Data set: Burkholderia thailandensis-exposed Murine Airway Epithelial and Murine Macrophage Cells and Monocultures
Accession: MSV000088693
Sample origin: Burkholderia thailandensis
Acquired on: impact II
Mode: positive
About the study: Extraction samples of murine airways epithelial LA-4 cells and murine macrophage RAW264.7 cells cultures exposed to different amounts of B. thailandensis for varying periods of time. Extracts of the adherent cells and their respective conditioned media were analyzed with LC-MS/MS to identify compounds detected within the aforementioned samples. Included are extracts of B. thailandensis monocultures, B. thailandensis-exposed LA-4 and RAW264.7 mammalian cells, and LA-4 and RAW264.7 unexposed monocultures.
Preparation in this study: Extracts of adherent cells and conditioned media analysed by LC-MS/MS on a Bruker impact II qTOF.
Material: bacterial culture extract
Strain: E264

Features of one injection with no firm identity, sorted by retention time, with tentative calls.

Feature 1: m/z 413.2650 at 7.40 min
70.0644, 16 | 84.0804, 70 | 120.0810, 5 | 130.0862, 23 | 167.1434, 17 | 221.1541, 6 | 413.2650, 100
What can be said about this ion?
Ion formula probably C21H37N2O6+. Estimated probability 0.60.
Peaks: 70.0644 C4H8N+ | 84.0804 C5H10N+ | 120.0810 C8H10N+ | 130.0862 C6H12NO2+ | 167.1434 C11H19O+ | 221.1541 C14H21O2+ loss of C7H16N2O4 | 413.2650 precursor

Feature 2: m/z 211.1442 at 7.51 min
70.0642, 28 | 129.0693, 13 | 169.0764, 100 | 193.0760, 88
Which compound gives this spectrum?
Ion formula probably C11H19N2O2+.

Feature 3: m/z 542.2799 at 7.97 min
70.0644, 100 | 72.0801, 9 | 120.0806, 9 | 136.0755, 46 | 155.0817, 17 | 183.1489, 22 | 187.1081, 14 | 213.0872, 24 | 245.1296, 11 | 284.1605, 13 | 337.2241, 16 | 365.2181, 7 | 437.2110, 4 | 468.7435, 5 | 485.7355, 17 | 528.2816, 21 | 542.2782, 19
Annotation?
Small ions: 155.0817 C7H11N2O2+, 136.0755 C8H10NO+, 120.0806 C8H10N+. Possible markers: 136.0755 (tyrosine immonium).
